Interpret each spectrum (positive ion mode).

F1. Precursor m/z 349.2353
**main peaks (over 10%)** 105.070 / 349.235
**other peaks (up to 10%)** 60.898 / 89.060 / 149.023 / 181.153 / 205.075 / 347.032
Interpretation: No confident formula. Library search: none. tR 1812 s.

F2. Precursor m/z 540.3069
**main peaks (over 10%)** 86.096 [C5H12N+] / 104.107 [C5H14NO+] / 146.982 [C2H5NaO4P+] / 481.233 [C23H39NaO7P+ (loss of C3H9N)] / 540.307 [precursor]
**other peaks (up to 10%)** 93.070 / 335.258 / 437.207
Interpretation: Likely formula C26H48NO7P ([M+Na]+, ion C26H48NNaO7P+). Likely class: Glycerophospholipids. tR 1828 s.

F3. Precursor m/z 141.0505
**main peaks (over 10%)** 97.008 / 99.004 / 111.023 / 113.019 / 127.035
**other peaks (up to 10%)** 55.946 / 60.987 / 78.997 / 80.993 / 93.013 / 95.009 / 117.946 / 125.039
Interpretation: Neutral losses: C2H4 to 113.019, C3H6 to 99.004. No confident formula. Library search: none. tR 2045 s.

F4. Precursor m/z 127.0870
**main peaks (over 10%)** 56.050 [C3H6N+ (loss of C3H5NO)] / 80.945 / 84.081 [C5H10N+ (loss of HNCO)] / 116.966 / 127.087 [precursor]
**other peaks (up to 10%)** 53.039 / 55.018 [C3H3O+ (loss of C3H8N2)] / 55.935 / 57.070 [C4H9+ (loss of C2H2N2O)] / 63.943 / 64.950 / 67.054 [C5H7+ (loss of CH4N2O)] / 72.045 / 81.034 / 82.065 / 97.008 / 98.956 / 99.004 / 99.044 / 109.029 / 113.019 / 114.972
Interpretation: Likely formula C6H10N2O ([M+H]+, ion C6H11N2O+). tR 2097 s.
Chance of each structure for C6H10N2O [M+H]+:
- C=CC1NC(=O)NC1C (in silico): 0.14
- 4-ethyl-5,6-dihydro-1H-pyrimidin-2-one, CCC1=NC(=O)NCC1: 0.11
- 5-ethyl-3,4-dihydro-1H-pyrimidin-2-one, CCC1=CNC(=O)NC1: 0.06
- 5,6-dimethyl-3,4-dihydro-1H-pyrimidin-2-one, CC1=C(C)NC(=O)NC1: 0.04
- 3,3a,4,5,6,6a-hexahydro-1H-cyclopenta[d]imidazol-2-one, O=C1NC2CCCC2N1: 0.03
- none of these: 0.62

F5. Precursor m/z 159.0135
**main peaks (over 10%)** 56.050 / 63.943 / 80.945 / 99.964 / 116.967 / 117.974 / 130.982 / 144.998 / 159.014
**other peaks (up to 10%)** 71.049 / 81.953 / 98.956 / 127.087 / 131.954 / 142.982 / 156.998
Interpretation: Reads as inorganic or metal-containing ion. tR 2160 s.

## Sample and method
Organism or sample type: Mus musculus
MS platform: Orbitrap ID-X
Preparation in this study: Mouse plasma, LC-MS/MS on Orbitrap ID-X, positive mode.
This injection: method: positive mode, Orbitrap ID-X; treatment: Bothrops atrox venom; material: plasma; time: 24 h
Title: Snake Metabolomics bothrops Daboia
